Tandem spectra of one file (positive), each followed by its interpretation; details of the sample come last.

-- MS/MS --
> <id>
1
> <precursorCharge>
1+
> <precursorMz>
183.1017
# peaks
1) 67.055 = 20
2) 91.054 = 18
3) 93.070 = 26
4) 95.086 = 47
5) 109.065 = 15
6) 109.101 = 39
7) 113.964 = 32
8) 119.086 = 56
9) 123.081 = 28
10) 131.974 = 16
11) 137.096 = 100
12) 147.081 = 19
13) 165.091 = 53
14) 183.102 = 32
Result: Ion formula C10H15O3+; adduct and structure open. This scan alone may not settle the call. Elutes at 136 s.
Fragment ions: 67.055 C5H7+; 91.054 C7H7+; 93.070 C7H9+; 95.086 C7H11+; 109.065 C7H9O+; 109.101 C8H13+; 119.086 C9H11+; 123.081 C8H11O+; 137.096 C9H13O+; 147.081 C10H11O+; 165.091 C10H13O2+; 183.102 C10H15O3+ precursor

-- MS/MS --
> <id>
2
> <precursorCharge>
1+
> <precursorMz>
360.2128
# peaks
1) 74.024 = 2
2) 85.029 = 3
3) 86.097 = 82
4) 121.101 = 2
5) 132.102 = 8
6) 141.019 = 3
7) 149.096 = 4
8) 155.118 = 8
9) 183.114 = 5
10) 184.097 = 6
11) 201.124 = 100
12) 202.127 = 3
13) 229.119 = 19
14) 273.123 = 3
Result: [M+H]+ of C16H29N3O6; a weak lead is Asp-Ile-Ile, CCC(C)C(NC(=O)C(NC(=O)C(N)CC(=O)O)C(C)CC)C(=O)O or something close to it. Elutes at 144 s.
Fragment ions: 86.097 C5H12N+; 132.102 C6H14NO2+; 149.096 C10H13O+; 155.118 C8H15N2O+; 184.097 C9H14NO3+; 201.124 C9H17N2O3+; 229.119 C10H17N2O4+

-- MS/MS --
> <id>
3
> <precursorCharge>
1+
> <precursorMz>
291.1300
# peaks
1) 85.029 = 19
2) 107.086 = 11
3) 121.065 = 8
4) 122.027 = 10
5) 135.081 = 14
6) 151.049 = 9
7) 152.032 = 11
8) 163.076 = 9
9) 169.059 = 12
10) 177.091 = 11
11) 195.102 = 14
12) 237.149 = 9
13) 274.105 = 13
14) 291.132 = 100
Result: Ion formula probably C13H20N2NaO4+. Another ion of the same compound would help confirm this. Elutes at 146 s.
Fragment ions: 85.029 C4H5O2+; 107.086 C8H11+; 121.065 C8H9O+; 135.081 C9H11O+; 151.049 C5H8N2NaO2+; 152.032 C5H7NNaO3+; 163.076 C10H11O2+; 169.059 C5H10N2NaO3+; 177.091 C11H13O2+; 195.102 C11H15O3+; 274.105 C13H17NNaO4+; 291.132 C13H20N2NaO4+ precursor

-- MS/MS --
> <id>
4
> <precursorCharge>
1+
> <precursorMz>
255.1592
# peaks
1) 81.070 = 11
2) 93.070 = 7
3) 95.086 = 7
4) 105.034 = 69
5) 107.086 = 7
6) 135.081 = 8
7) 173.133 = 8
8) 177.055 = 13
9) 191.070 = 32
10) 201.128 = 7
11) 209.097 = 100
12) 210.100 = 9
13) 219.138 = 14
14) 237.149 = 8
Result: Ion formula C14H23O4+; adduct and structure open. Some main peaks are unassigned, so the spectrum may be mixed. Elutes at 142 s.

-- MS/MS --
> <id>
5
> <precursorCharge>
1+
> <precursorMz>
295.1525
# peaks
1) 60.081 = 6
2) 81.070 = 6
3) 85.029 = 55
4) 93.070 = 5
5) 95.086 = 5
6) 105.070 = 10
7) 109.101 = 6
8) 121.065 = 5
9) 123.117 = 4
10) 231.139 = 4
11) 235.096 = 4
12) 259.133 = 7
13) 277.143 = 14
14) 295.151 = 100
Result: Ion formula probably C14H24NaO5+. Another ion of the same compound would help confirm this. Elutes at 143 s.
Fragment ions: 81.070 C6H9+; 85.029 C4H5O2+; 93.070 C7H9+; 95.086 C7H11+; 105.070 C8H9+; 109.101 C8H13+; 121.065 C8H9O+; 123.117 C9H15+; 277.143 C14H22NaO4+; 295.151 C14H24NaO5+ precursor

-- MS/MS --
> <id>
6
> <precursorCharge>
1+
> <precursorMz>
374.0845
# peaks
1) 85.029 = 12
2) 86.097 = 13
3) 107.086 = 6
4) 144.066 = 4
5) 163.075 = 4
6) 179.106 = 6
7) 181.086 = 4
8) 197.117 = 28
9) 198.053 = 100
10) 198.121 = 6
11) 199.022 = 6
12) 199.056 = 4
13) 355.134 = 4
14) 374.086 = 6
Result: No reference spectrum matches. Tentative formulas, best first: C14H20N3O5S2+ (92% of fragment height). Mass differences fit C6H8O6 to 198.053. Fragments with one fitting formula: 107.086 C8H11+, 86.097 C5H12N+, 85.029 C4H5O2+. Elutes at 137 s.

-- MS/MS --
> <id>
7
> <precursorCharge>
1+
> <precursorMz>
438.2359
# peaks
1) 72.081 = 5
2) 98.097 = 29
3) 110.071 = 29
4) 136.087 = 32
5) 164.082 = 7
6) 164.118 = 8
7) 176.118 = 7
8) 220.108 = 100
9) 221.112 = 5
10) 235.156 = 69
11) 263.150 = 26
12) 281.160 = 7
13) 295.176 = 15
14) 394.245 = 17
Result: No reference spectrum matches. No formula scored well. Mass differences fit CO2 to 394.245, C8H13NO5 to 235.156. Fragments with one fitting formula: 136.087 C7H10N3+, 110.071 C5H8N3+, 98.097 C6H12N+. Elutes at 131 s.

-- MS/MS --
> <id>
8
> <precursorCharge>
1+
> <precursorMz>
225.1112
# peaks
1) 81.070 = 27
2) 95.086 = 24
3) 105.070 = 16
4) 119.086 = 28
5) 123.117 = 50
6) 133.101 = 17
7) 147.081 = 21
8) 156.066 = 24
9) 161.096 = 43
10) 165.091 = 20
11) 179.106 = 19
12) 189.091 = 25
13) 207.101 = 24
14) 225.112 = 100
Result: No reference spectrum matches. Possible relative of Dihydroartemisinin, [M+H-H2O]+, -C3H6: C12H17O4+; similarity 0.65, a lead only. Tentative formulas, best first: C12H17O4+ (86% of fragment height). The first would be C12H16O4 as [M+H]+. Assuming C12H17O4+: peaks explained: 207.101 C12H15O3+, 189.091 C12H13O2+, 179.106 C11H15O2+, 165.091 C10H13O2+, 161.096 C11H13O+, 147.081 C10H11O+, 133.101 C10H13+, 123.117 C9H15+, 119.086 C9H11+, 105.070 C8H9+, 95.086 C7H11+, 81.070 C6H9+. Mass differences fit H2O to 207.101, 2 H2O to 189.091, C2H4O2 to 165.091, CH2O2 + H2O to 161.096. Elutes at 132 s.

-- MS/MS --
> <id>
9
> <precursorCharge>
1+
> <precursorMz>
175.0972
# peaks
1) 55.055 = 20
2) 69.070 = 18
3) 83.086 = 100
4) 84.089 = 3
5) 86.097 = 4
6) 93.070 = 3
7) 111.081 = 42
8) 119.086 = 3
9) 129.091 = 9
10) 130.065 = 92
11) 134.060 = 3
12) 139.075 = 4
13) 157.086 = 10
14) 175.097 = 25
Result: Tentatively Suberic acid, O=C(O)CCCCCCC(=O)O (C8H14O4, [M+H]+). Elutes at 138 s.
Structure candidates for C8H14O4 [M+H]+, most likely first: Suberic acid, O=C(O)CCCCCCC(=O)O (0.54); none of these (0.46)
Fragment ions: 55.055 C4H7+; 69.070 C5H9+; 83.086 C6H11+; 111.081 C7H11O+; 129.091 C7H13O2+; 139.075 C8H11O2+; 157.086 C8H13O3+; 175.097 C8H15O4+ precursor

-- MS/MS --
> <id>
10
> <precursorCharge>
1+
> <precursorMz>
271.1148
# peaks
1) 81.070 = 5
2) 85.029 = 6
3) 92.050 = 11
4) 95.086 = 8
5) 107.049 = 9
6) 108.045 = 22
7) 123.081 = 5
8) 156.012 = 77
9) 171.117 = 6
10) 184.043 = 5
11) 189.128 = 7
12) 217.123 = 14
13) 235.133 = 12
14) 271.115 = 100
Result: Ion formula probably C11H20NaO6+. Another ion of the same compound would help confirm this. Some main peaks are unassigned, so the spectrum may be mixed. Elutes at 134 s.

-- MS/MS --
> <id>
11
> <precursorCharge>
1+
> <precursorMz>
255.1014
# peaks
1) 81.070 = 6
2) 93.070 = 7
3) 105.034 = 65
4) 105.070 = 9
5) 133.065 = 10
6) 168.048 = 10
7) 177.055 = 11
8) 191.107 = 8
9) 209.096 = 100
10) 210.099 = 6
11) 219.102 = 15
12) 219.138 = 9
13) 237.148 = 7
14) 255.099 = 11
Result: [M+H]+ of C16H14O3; probably Ketoprofen, CC(C(=O)O)c1cccc(C(=O)c2ccccc2)c1 or a near isomer. Elutes at 132 s.
Structure candidates for C16H14O3 [M+H]+, most likely first: Ketoprofen, CC(C(=O)O)c1cccc(C(=O)c2ccccc2)c1 (0.22); 1-(4-benzoylphenyl)-2-hydroxypropan-1-one, CC(O)C(=O)c1ccc(C(=O)c2ccccc2)cc1 (0.04); none of these (0.74)
Fragment ions: 81.070 C6H9+; 93.070 C7H9+; 105.034 C7H5O+; 105.070 C8H9+; 133.065 C9H9O+; 177.055 C10H9O3+; 209.096 C15H13O+; 255.099 C16H15O3+ precursor

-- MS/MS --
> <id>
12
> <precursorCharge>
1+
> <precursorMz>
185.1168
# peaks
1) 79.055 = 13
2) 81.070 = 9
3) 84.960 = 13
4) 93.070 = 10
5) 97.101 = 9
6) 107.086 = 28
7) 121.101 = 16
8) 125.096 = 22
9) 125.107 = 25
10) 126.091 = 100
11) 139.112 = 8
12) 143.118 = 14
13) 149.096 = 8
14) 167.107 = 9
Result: Likely formula C10H16O3 ([M+H]+, ion C10H17O3+). Some main peaks are unassigned, so the spectrum may be mixed. Elutes at 148 s.

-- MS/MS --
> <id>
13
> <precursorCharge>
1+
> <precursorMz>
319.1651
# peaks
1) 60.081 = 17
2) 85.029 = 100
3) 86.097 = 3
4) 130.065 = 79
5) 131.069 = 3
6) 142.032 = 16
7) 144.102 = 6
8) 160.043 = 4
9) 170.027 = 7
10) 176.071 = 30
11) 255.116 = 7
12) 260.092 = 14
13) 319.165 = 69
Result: [M+H]+ of C17H22N2O4, probably C[N+](C)(C)CC(CC(=O)[O-])OC(=O)Cc1c[nH]c2ccccc12. Elutes at 134 s.
Structure candidates for C17H22N2O4 [M+H]+, most likely first: C[N+](C)(C)CC(CC(=O)[O-])OC(=O)Cc1c[nH]c2ccccc12 (0.71); none of these (0.29)
Fragment ions: 60.081 C3H10N+ protonated trimethylamine; 85.029 C4H5O2+ acylcarnitine marker; 130.065 C9H8N+ indolylmethyl (quinolinium); 144.102 C7H14NO2+ (piece *C(CC(=O)[O-])C[N+](C)(C)C); 176.071 C10H10NO2+ (piece *OC(=O)Cc1c[nH]c2ccccc12); 260.092 C14H14NO4+; 319.165 C17H23N2O4+ precursor

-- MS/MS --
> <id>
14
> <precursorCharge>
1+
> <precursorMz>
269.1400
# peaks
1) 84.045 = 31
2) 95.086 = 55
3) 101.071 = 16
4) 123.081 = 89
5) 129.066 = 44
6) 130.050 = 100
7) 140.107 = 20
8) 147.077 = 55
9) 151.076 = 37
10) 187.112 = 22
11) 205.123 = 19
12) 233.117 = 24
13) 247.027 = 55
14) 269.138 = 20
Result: Ion formula probably C14H21O5+. This scan alone may not settle the call. Some main peaks are unassigned, so the spectrum may be mixed. Elutes at 136 s.

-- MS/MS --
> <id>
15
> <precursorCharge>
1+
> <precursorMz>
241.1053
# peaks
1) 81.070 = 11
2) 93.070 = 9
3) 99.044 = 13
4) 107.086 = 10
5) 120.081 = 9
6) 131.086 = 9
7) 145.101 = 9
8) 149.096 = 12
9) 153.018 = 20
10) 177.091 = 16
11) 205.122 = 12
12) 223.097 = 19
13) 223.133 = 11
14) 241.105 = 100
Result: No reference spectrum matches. No formula scored well. Fragments with one fitting formula: 131.086 C10H11+, 120.081 C8H10N+, 107.086 C8H11+, 93.070 C7H9+, 81.070 C6H9+. Elutes at 138 s.

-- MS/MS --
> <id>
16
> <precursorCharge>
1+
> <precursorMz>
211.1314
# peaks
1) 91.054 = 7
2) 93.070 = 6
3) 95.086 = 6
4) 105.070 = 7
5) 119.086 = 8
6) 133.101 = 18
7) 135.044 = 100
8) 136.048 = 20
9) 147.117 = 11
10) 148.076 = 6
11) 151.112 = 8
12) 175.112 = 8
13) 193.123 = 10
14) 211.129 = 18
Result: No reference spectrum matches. No formula scored well. Fragments with one fitting formula: 147.117 C11H15+, 133.101 C10H13+, 119.086 C9H11+, 105.070 C8H9+, 95.086 C7H11+, 93.070 C7H9+, 91.054 C7H7+. Elutes at 137 s.

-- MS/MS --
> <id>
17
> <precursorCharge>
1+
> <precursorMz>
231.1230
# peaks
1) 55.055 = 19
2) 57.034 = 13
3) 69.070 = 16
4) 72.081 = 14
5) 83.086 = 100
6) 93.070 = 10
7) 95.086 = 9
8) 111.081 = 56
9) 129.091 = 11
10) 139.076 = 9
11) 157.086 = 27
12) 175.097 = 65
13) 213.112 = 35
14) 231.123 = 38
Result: Likely formula C11H18O5 ([M+H]+, ion C11H19O5+). Elutes at 132 s.
Structure candidates for C11H18O5 [M+H]+, most likely first: 8-(oxiran-2-ylmethoxy)-8-oxooctanoic acid, O=C(O)CCCCCCC(=O)OCC1CO1 (0.28); none of these (0.72)
Fragment ions: 55.055 C4H7+; 57.034 C3H5O+; 69.070 C5H9+; 83.086 C6H11+; 93.070 C7H9+; 95.086 C7H11+; 111.081 C7H11O+; 129.091 C7H13O2+; 139.076 C8H11O2+; 157.086 C8H13O3+; 175.097 C8H15O4+; 213.112 C11H17O4+; 231.123 C11H19O5+ precursor

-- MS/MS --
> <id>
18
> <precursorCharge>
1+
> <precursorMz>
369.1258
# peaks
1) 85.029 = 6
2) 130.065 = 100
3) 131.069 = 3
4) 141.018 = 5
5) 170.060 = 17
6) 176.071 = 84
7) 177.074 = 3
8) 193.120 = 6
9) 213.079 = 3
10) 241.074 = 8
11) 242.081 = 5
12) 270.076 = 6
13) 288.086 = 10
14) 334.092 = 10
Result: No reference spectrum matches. No formula scored well. Fragments with one fitting formula: 130.065 C9H8N+, 85.029 C4H5O2+. Elutes at 129 s.

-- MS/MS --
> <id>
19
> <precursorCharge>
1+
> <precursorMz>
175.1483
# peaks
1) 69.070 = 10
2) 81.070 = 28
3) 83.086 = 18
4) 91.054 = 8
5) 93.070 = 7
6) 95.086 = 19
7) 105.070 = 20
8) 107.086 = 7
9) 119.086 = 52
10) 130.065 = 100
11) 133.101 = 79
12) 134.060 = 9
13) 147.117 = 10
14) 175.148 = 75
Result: Ion formula C13H19+; adduct and structure open. Elutes at 144 s.
Fragment ions: 69.070 C5H9+; 81.070 C6H9+; 83.086 C6H11+; 91.054 C7H7+; 93.070 C7H9+; 95.086 C7H11+; 105.070 C8H9+; 107.086 C8H11+; 119.086 C9H11+; 133.101 C10H13+; 147.117 C11H15+; 175.148 C13H19+ precursor

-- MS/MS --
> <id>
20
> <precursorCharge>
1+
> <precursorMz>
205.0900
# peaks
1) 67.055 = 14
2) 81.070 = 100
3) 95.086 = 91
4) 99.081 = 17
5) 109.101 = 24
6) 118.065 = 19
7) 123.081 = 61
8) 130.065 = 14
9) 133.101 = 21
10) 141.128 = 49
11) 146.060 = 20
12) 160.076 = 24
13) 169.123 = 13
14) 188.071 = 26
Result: Ion formula probably C9H17O3S+. Elutes at 144 s.
Structure candidates for C9H16O3S [M+H]+, most likely first: C[S+]([O-])CCCCC1CCC(=O)O1 (in silico) (0.10); none of these (0.90)
Fragment ions: 67.055 C5H7+; 81.070 C6H9+; 95.086 C7H11+; 99.081 C6H11O+; 109.101 C8H13+; 123.081 C8H11O+; 141.128 C9H17O+

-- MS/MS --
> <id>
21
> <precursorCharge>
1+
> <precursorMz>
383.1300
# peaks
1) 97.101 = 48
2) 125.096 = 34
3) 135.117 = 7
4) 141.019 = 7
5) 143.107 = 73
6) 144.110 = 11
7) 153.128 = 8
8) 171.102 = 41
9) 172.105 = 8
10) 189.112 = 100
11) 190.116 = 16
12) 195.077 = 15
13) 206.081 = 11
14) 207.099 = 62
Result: Ion formula probably C16H24NaO9+. This scan alone may not settle the call. Elutes at 137 s.
Fragment ions: 97.101 C7H13+; 125.096 C8H13O+; 135.117 C10H15+; 141.019 C6H5O4+; 143.107 C8H15O2+; 153.128 C10H17O+; 171.102 C9H15O3+; 189.112 C9H17O4+; 207.099 C10H16NaO3+

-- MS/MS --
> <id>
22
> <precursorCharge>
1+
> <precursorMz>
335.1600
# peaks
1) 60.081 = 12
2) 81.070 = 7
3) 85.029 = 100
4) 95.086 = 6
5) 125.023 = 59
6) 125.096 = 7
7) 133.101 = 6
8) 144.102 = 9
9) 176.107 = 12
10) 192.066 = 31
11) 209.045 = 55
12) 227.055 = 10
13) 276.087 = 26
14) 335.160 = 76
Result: Likely formula C17H22N2O5 ([M+H]+, ion C17H23N2O5+). Elutes at 145 s.
Fragment ions: 60.081 C3H10N+; 81.070 C6H9+; 85.029 C4H5O2+; 95.086 C7H11+; 125.023 C6H5O3+; 125.096 C8H13O+; 133.101 C10H13+; 144.102 C7H14NO2+; 176.107 C11H14NO+; 192.066 C10H10NO3+; 209.045 C10H9O5+; 276.087 C14H14NO5+; 335.160 C17H23N2O5+ precursor

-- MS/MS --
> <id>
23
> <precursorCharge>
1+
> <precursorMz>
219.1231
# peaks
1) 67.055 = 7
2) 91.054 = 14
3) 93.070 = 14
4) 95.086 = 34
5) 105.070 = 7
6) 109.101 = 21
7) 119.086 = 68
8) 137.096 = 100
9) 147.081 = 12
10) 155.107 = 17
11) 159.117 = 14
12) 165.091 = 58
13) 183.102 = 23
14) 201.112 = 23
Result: [M+H]+ of C10H18O5; a weak lead is 4-hydroxydecanedioic acid, O=C(O)CCCCCC(O)CCC(=O)O or something close to it. Elutes at 137 s.
Structure candidates for C10H18O5 [M+H]+, most likely first: Hydroxysebacic acid, O=C(O)CCCCCCC(O)CC(=O)O (0.30); 4-hydroxydecanedioic acid, O=C(O)CCCCCC(O)CCC(=O)O (0.05); 5-Hydroxysebacate, O=C(O)CCCCC(O)CCCC(=O)O (0.05); 2-Hydroxydecanedioic acid, O=C(O)CCCCCCCC(O)C(=O)O (0.03); none of these (0.57)
Fragment ions: 67.055 C5H7+; 91.054 C7H7+; 93.070 C7H9+; 95.086 C7H11+; 105.070 C8H9+; 109.101 C8H13+; 119.086 C9H11+; 137.096 C9H13O+; 147.081 C10H11O+; 155.107 C9H15O2+; 165.091 C10H13O2+; 183.102 C10H15O3+; 201.112 C10H17O4+

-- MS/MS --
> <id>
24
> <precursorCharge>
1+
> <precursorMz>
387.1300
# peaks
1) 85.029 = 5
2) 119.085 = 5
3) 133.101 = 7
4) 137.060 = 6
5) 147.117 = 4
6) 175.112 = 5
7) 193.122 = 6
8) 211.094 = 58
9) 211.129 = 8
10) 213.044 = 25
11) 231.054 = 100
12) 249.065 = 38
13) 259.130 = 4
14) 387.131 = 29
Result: Ion formula probably C17H23O10+. This scan alone may not settle the call. Some main peaks are unassigned, so the spectrum may be mixed. Elutes at 139 s.

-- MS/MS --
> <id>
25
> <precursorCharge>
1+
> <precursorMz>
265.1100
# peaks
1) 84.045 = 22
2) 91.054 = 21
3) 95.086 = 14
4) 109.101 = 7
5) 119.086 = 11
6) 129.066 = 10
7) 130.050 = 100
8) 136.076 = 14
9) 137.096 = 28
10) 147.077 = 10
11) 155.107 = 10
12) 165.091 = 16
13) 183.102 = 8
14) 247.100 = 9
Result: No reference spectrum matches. No formula scored well. Fragments with one fitting formula: 119.086 C9H11+, 109.101 C8H13+, 95.086 C7H11+, 91.054 C7H7+, 84.045 C4H6NO+. Elutes at 130 s.

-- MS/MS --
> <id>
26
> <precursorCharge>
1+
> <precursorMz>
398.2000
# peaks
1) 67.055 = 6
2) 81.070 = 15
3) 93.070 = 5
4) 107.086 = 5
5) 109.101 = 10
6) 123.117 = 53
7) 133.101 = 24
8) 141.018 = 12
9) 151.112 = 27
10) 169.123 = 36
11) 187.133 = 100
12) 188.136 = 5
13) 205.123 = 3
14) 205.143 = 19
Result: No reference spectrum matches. Tentative formulas, best first: C20H32NO5S+ (94% of fragment height); C16H32NO10+ (92% of fragment height). The first would be C20H31NO5S as [M+H]+. Assuming C20H32NO5S+: main product ions: 205.143 C10H21O4+, 187.133 C10H19O3+, 169.123 C10H17O2+, 151.112 C10H15O+, 141.018 C6H5O4+, 133.101 C10H13+, 123.117 C9H15+, 109.101 C8H13+, 107.086 C8H11+, 93.070 C7H9+, 81.070 C6H9+, 67.055 C5H7+. Elutes at 134 s.

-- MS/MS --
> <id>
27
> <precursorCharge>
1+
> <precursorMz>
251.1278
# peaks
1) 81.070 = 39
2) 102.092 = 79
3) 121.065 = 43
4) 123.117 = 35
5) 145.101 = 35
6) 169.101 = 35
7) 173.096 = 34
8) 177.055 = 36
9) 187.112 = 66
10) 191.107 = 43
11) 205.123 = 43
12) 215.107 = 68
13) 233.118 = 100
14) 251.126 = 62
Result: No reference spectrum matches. No formula scored well. Mass differences fit H2O to 233.118, 2 H2O to 215.107, C2H4O2 to 191.107, CH2O2 + H2O to 187.112. Fragments with one fitting formula: 145.101 C11H13+, 123.117 C9H15+, 102.092 C5H12NO+, 81.070 C6H9+. Elutes at 132 s.

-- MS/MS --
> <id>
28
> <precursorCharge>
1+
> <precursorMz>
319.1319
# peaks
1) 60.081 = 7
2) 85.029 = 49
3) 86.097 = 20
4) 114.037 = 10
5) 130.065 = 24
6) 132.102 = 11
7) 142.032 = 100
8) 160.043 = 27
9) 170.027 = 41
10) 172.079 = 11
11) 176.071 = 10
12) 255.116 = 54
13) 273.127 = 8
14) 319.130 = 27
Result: Ion formula probably C13H23N2O5S+. Another ion of the same compound would help confirm this. Elutes at 139 s.
Fragment ions: 60.081 C3H10N+; 85.029 C4H5O2+; 86.097 C5H12N+; 114.037 C5H8NS+; 130.065 C9H8N+; 132.102 C6H14NO2+; 142.032 C6H8NOS+; 160.043 C6H10NO2S+; 170.027 C7H8NO2S+; 172.079 C8H14NOS+; 176.071 C10H10NO2+; 255.116 C12H19N2O2S+; 273.127 C12H21N2O3S+; 319.130 C13H23N2O5S+ precursor

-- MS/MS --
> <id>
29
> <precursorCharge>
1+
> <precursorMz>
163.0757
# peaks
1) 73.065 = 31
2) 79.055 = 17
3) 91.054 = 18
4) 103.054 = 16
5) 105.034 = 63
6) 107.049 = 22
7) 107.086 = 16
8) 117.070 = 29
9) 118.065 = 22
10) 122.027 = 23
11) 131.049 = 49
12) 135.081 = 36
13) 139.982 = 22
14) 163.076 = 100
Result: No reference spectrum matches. Tentative formulas, best first: C10H11O2+ (67% of fragment height). Assuming C10H11O2+: fragment formulas: 135.081 C9H11O+, 131.049 C9H7O+, 117.070 C9H9+, 107.086 C8H11+, 107.049 C7H7O+, 105.034 C7H5O+, 103.054 C8H7+, 91.054 C7H7+, 79.055 C6H7+. Mass differences fit CO to 135.081, CH4O to 131.049, CH2O2 to 117.070, C2H4O2 to 103.054. Elutes at 140 s.

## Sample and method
Species: Homo sapiens
Mass spectrometer: Q Exactive
Preparation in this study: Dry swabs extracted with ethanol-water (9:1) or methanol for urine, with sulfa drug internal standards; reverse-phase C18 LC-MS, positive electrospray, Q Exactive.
Extract: methanol
Method: C18 positive ESI, Q Exactive
Material: urine
Clinical group: healthy
Dataset: Amerindians UrbanizationGradient
Tags: feces, urine, skin, urban
